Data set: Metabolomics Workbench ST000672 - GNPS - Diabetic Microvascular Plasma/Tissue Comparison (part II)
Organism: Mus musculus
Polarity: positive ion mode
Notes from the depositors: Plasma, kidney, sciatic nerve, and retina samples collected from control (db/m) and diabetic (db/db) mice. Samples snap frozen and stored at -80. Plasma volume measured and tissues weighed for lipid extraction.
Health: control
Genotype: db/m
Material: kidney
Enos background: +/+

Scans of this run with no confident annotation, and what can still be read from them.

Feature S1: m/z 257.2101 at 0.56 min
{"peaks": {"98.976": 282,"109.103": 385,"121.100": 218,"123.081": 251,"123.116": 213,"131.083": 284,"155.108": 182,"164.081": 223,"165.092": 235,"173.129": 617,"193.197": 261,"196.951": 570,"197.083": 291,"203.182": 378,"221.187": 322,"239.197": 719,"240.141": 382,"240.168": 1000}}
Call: Best ion formula, uncertain: C15H29O3+.

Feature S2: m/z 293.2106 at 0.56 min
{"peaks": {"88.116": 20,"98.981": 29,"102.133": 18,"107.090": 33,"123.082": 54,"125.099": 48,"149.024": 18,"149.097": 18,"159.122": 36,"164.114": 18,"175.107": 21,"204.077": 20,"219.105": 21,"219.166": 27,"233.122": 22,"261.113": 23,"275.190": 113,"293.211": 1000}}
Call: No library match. No confident formula. Fragments with one fitting formula: 149.097 C10H13O+.

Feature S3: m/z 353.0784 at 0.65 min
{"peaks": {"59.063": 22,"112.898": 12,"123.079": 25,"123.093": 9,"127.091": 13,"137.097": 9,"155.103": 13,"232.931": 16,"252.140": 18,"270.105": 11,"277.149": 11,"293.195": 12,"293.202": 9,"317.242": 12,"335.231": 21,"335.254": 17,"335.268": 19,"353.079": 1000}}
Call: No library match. No confident formula. Fragments with one fitting formula: 137.097 C9H13O+, 123.093 C7H11N2+.

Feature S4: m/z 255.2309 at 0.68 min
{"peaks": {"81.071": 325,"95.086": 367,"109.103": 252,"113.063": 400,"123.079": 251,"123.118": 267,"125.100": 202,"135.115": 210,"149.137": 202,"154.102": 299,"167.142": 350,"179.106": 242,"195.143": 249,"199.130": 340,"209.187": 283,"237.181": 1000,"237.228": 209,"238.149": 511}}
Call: The ion is C16H31O2+.

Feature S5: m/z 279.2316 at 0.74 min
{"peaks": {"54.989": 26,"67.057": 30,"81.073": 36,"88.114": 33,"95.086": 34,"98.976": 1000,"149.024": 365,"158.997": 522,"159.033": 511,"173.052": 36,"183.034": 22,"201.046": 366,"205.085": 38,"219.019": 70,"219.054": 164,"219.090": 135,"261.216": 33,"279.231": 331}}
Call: Best ion formula, uncertain: C18H31O2+. Another ion of the same compound would help confirm this. Much of the strong signal is not assigned to this ion.

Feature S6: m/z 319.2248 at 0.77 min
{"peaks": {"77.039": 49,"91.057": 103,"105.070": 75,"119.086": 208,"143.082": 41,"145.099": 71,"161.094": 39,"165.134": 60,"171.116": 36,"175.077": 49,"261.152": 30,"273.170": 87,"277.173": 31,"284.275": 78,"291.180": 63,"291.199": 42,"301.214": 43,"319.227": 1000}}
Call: The ion is C18H32NaO3+. Another ion of the same compound would help confirm this.

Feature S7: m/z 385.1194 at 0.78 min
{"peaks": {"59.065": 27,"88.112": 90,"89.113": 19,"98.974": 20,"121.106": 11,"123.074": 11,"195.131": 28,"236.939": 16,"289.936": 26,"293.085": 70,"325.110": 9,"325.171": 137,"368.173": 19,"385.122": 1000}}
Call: Best ion formula, uncertain: C23H22KO3+. Another ion of the same compound would help confirm this.

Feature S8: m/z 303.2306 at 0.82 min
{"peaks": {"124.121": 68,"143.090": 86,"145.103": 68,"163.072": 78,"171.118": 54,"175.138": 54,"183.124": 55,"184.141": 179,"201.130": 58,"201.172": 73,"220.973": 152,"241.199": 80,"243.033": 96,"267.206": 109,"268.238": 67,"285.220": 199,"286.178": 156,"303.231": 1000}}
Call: Best ion formula, uncertain: C20H31O2+.

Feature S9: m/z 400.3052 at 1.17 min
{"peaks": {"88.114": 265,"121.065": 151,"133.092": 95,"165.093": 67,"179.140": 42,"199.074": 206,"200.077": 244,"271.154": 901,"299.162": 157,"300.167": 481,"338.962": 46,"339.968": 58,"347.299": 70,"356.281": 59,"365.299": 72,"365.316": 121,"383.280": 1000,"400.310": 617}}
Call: [M+NH4]+ of C22H38O5; best candidate, uncertain: Triton X-45(n=4), CC(C)(C)CC(C)(C)c1ccc(OCCOCCOCCOCCO)cc1. Estimated probability 0.59.
Peaks:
  121.065: C8H9O+
  271.154: C14H23O5+
  356.281: C20H38NO4+
  383.280: C22H39O5+
  400.310: C22H42NO5+ precursor
Possible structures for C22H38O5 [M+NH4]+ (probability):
  Triton X-45(n=4), CC(C)(C)CC(C)(C)c1ccc(OCCOCCOCCOCCO)cc1 (59%)
  something else (41%)

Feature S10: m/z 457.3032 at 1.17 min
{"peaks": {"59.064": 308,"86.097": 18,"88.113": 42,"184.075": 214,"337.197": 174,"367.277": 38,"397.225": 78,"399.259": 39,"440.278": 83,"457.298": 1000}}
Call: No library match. No confident formula. Precursor loses NH3 to 440.278. Fragments with one fitting formula: 88.113 C5H14N+, 86.097 C5H12N+.

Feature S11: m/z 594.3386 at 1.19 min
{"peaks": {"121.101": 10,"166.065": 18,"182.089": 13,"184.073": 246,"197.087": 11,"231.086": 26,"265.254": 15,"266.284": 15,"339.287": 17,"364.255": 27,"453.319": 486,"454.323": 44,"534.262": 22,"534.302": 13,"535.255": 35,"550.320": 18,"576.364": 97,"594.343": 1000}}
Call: Best ion formula, uncertain: C28H53NO10P+. Estimated probability 0.85.
Peaks:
  231.086: C10H15O6+
  453.319: C26H45O6+
  594.343: C28H53NO10P+ precursor

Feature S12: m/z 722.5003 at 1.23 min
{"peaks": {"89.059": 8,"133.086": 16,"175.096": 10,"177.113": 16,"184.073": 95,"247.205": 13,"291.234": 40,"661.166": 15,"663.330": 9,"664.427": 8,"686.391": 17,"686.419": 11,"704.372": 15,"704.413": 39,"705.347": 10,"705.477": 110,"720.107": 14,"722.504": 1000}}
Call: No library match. Ranked ion formulas (unconfirmed): C44H68NO7+, score 0.14. Precursor loses NH3 to 705.477. Fragments with one fitting formula: 89.059 C4H9O2+.

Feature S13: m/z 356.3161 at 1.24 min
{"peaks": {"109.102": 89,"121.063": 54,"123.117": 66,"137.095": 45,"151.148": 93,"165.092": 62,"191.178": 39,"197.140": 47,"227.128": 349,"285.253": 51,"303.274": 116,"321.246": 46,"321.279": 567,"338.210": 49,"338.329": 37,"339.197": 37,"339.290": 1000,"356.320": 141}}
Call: Best ion formula, uncertain: C21H42NO3+. Estimated probability 0.88.
Peaks:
  109.102: C8H13+
  123.117: C9H15+
  151.148: C11H19+
  165.092: C10H13O2+
  321.279: C21H37O2+
  339.290: C21H39O3+
  356.320: C21H42NO3+ precursor

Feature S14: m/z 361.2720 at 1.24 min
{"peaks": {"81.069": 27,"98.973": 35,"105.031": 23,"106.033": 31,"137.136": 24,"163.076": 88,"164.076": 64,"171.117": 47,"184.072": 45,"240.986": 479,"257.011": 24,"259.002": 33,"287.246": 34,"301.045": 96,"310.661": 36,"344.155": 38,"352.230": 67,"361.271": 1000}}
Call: Best ion formula, uncertain: C21H38NaO3+. Another ion of the same compound would help confirm this.

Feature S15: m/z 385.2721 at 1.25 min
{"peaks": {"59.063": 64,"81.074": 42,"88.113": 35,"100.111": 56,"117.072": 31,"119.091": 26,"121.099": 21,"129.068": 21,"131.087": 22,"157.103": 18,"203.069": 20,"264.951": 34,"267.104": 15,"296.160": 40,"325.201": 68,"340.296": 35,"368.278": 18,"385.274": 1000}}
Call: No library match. No confident formula. Fragments with one fitting formula: 131.087 C10H11+, 88.113 C5H14N+.

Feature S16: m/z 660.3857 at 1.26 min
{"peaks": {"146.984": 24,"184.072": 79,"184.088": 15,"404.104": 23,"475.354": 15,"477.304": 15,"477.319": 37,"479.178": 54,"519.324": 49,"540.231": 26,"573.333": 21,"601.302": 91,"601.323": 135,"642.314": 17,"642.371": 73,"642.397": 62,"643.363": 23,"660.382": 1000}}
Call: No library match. Ranked ion formulas (unconfirmed): C35H54N3O9+, score 0.21. Precursor loses NH3 to 643.363.

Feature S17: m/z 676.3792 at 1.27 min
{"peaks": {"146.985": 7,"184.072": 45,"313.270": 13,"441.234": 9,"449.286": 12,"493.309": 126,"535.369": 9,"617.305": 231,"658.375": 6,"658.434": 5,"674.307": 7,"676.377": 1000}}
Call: Best ion formula, uncertain: C31H60NNaO11P+. Another ion of the same compound would help confirm this. Estimated probability 0.75.
Peaks:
  449.286: C24H42NaO6+
  617.305: C28H51NaO11P+
  676.377: C31H60NNaO11P+ precursor

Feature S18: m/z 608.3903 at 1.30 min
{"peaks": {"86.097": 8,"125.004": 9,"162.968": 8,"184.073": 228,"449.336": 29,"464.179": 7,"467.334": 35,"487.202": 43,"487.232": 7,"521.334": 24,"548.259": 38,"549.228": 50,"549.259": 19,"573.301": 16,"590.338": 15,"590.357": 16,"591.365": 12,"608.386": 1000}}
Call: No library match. Ranked ion formulas (unconfirmed): C32H54N3O8+, score 0.22.

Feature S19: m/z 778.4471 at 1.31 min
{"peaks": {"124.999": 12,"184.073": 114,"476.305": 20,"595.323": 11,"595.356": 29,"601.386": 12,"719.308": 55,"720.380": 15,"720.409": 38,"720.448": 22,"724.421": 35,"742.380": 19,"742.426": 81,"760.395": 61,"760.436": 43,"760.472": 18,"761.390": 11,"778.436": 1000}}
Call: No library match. No confident formula. Precursor loses 2 H2O to 742.426, 3 H2O to 724.421.

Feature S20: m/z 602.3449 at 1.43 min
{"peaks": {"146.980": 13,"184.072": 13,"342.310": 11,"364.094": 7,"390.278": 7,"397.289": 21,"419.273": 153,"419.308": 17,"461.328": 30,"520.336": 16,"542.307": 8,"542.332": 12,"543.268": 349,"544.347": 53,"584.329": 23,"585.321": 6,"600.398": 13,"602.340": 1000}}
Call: Tentatively the lipid PC 20:1;O (C28H54NO9P, [M+Na]+). Estimated probability 0.63.
Peaks:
  397.289: C23H42O3P+
  419.273: C25H40O3P+
  520.336: C24H52NNaO7P+
  543.268: C25H45NaO9P+
  602.340: C28H54NNaO9P+ precursor

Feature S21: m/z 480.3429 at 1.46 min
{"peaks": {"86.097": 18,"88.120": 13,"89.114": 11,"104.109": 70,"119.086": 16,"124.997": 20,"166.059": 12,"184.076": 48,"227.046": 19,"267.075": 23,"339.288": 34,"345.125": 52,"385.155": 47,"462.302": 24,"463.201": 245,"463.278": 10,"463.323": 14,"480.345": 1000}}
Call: Best ion formula, uncertain: C24H51NO6P+.

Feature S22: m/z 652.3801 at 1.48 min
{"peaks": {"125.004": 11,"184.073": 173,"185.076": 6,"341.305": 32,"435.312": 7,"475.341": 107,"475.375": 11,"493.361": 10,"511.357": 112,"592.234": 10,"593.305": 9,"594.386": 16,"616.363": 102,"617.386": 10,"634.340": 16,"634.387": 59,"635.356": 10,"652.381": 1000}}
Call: Best ion formula, uncertain: C31H59NO11P+. The call may need more than this one scan. Estimated probability 0.51.
Peaks:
  341.305: C21H41O3+
  475.341: C29H47O5+
  511.357: C29H52O5P+
  616.363: C31H55NO9P+
  635.356: C31H56O11P+
  652.381: C31H59NO11P+ precursor

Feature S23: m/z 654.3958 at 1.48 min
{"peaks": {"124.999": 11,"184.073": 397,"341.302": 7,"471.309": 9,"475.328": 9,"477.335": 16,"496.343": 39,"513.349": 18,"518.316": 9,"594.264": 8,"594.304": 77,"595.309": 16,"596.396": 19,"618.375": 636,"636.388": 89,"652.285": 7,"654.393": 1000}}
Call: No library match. Ranked ion formulas (unconfirmed): C31H61NO11P+, score 0.60; C36H57NNaO8+, score 0.32. The first would be C31H60NO11P as [M+H]+. Assuming C31H61NO11P+: assigned ions: 636.388 C31H59NO10P+, 618.375 C31H57NO9P+, 496.343 C24H51NO7P+. Precursor loses H2O to 636.388, 2 H2O to 618.375.

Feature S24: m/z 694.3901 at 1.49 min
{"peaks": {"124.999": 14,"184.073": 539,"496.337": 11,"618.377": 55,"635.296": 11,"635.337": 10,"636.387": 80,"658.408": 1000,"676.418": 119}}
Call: Best ion formula, uncertain: C33H61NO12P+.

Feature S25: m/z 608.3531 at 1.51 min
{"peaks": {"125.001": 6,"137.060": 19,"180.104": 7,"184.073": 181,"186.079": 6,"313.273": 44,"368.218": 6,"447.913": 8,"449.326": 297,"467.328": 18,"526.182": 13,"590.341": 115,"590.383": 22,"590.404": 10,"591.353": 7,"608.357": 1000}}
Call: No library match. Ranked ion formulas (unconfirmed): C31H50N3O9+, score 0.32.
